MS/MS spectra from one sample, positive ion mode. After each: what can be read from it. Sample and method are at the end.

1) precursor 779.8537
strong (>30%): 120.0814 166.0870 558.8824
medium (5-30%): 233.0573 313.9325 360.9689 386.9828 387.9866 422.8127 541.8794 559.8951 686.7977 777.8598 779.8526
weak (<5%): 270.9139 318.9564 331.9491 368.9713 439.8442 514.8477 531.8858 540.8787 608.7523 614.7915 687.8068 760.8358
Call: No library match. No formula scored well. By mass alone: 166.0870 C9H12NO2+, 120.0814 C8H10N+. RT 1.0 min.

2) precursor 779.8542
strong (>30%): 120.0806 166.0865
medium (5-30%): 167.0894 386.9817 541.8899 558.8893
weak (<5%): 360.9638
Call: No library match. No formula scored well. By mass alone: 166.0865 C9H12NO2+, 120.0806 C8H10N+. RT 1.0 min.

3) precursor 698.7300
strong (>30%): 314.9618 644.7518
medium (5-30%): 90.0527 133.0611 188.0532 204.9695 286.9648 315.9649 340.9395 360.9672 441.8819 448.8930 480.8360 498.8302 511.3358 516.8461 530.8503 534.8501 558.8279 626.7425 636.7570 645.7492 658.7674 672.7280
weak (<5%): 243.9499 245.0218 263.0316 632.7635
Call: Likely inorganic or metal-containing ion. RT 1.0 min.

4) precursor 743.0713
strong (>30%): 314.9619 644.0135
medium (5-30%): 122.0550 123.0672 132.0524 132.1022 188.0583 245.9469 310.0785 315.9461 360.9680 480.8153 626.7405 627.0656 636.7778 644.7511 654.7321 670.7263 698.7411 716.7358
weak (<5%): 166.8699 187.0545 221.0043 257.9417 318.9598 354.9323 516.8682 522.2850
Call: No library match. No formula scored well. By mass alone: 132.1022 C6H14NO2+, 123.0672 C5H7N4+. RT 1.1 min.

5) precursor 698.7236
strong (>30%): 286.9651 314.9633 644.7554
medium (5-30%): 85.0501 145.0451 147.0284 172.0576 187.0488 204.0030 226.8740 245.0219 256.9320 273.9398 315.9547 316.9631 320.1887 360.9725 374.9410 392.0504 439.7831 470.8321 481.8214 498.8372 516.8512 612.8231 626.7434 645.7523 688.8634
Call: Likely inorganic or metal-containing ion. RT 1.1 min.

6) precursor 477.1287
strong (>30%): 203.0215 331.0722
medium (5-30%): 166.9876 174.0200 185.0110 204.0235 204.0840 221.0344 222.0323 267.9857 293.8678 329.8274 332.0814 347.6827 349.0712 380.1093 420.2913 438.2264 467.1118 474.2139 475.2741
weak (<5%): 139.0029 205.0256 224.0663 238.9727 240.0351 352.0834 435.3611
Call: Likely metal adduct ion. This scan alone may not settle the call. RT 1.9 min.

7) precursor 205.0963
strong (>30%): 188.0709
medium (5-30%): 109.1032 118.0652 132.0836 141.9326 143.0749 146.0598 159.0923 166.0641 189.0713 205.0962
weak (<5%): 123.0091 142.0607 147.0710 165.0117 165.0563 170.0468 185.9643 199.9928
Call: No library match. No formula scored well. Mass differences fit NH3 to 188.0709. By mass alone: 159.0923 C10H11N2+, 146.0598 C9H8NO+, 118.0652 C8H8N+. RT 2.0 min.

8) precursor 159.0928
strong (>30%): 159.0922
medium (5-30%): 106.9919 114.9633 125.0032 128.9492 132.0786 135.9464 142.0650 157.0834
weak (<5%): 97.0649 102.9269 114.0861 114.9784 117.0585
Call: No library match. No formula scored well. By mass alone: 142.0650 C10H8N+. RT 2.1 min.

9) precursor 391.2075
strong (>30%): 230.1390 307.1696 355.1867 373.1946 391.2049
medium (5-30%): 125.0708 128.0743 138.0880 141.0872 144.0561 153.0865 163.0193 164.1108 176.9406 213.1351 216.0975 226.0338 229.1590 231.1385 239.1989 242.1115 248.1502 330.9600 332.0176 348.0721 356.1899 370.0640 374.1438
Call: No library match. No formula scored well. Mass differences fit 2 H2O to 355.1867. By mass alone: 144.0561 C8H6N3+, 125.0708 C6H9N2O+. RT 2.3 min.

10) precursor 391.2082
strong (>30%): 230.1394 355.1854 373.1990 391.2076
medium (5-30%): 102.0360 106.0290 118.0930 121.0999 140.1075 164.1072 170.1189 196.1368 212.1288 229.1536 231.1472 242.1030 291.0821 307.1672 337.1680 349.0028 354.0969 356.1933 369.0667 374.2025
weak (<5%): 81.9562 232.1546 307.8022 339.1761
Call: The ion is C17H31N2O8+. This scan alone may not settle the call. RT 2.3 min.

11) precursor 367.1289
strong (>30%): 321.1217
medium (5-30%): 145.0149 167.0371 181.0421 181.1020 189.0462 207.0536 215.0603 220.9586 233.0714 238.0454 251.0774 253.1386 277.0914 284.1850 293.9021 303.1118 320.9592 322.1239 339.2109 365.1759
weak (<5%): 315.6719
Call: Best ion formula, uncertain: C20H19N2O5+. This scan alone may not settle the call. RT 2.4 min.

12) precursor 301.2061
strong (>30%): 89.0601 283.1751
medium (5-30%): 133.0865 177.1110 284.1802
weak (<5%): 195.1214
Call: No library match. No formula scored well. By mass alone: 89.0601 C4H9O2+. RT 2.5 min.

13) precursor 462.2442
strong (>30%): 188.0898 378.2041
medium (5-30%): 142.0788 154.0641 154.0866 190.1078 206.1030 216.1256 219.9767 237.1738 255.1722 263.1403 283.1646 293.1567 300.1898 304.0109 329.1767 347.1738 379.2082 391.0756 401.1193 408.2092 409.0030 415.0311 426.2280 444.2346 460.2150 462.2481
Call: Best ion formula, uncertain: C20H36N3O9+. This scan alone may not settle the call. RT 2.5 min.

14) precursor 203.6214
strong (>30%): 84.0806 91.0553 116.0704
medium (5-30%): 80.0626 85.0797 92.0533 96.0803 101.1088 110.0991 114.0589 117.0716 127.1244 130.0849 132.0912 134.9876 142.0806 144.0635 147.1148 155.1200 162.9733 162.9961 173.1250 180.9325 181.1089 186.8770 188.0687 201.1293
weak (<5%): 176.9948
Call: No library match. No formula scored well. RT 2.5 min.

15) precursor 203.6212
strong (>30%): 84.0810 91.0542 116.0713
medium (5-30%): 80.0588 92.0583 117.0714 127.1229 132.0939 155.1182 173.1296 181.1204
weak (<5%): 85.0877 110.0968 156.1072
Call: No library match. No formula scored well. RT 2.5 min.

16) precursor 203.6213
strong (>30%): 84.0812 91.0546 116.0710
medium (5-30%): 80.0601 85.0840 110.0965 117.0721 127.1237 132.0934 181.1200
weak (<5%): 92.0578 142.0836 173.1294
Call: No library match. No formula scored well. RT 2.6 min.

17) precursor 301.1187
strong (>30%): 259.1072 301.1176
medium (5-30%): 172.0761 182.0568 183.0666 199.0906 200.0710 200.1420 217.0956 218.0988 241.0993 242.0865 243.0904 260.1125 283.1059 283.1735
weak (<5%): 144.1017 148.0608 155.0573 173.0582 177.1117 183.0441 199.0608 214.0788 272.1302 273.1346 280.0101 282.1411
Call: Best ion formula, uncertain: C16H17N2O4+. This scan alone may not settle the call. RT 2.6 min.

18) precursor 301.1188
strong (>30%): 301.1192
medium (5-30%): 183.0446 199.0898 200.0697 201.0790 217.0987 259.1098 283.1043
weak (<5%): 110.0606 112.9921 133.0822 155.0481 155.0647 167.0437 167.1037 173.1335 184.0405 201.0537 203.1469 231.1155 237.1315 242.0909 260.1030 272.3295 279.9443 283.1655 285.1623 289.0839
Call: Likely formula C16H16N2O4 ([M+H]+, ion C16H17N2O4+). RT 2.6 min.

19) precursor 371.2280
strong (>30%): 89.0599 [C4H9O2+] 133.0862 177.1118 371.2274 [C16H35O9+ (precursor)]
medium (5-30%): 90.0644 134.0897 221.1375 239.1505 283.1742
weak (<5%): 91.0762 178.1129 195.1186 327.1973
Call: Likely Octaethylene glycol, OCCOCCOCCOCCOCCOCCOCCOCCO (C16H34O9, [M+H]+). Class: Organooxygen compounds. RT 2.7 min.
Structure candidates for C16H34O9 [M+H]+, most likely first: Octaethylene glycol, OCCOCCOCCOCCOCCOCCOCCOCCO, p=0.89 | other, p=0.11

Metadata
Organism: Homo sapiens
MS platform: maXis
Study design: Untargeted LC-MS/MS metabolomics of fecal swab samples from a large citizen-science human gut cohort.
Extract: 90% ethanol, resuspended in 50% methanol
Clinical group: unhealthy (not otherwise specified)
Material: feces
Dataset: AmericanGut3K dataset
Tags: Fecal
Accession: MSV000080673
